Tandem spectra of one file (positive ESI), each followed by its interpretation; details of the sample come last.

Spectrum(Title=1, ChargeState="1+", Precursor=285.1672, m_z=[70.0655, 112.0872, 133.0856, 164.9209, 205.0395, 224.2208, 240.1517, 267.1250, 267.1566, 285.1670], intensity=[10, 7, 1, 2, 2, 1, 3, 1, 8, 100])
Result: Precursor loses H2O to 267.1566. Ranked ion formulas (unconfirmed): C11H21N6O3+ (45% of fragment height). Top candidate: [M+H]+ of C11H20N6O3. Assuming C11H21N6O3+: assigned ions: 267.1566 C11H19N6O2+, 112.0872 C5H10N3+, 70.0655 C4H8N+. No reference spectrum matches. RT = 0.9 min

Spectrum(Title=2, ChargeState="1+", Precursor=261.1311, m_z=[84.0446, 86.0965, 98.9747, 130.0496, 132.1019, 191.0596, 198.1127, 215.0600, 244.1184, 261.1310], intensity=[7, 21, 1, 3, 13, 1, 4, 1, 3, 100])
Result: Small ions: 132.1019 C6H14NO2+, 86.0965 C5H12N+, 84.0446 C4H6NO+. No formula scored well. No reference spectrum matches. RT = 0.9 min

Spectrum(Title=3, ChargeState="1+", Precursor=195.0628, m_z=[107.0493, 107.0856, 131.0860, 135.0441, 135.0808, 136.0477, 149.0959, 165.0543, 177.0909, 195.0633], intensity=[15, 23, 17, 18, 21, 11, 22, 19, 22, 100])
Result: Tentative composition C8H12NaO4+. RT = 0.9 min

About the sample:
Sample origin: Homo sapiens
Instrument: Q Exactive
Study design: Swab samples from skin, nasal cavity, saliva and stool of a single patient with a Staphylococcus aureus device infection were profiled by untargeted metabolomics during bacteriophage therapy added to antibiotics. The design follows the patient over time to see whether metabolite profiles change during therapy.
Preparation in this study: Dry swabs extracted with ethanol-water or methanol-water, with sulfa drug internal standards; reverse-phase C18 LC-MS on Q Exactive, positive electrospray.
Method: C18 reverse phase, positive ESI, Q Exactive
Material: skin swab
Clinical group: Staphylococcus aureus device infection
Extract: ethanol-water (1:1)
Time: day 19
Treatment: bacteriophage therapy with antibiotics
Title: Bacteriophage
Repository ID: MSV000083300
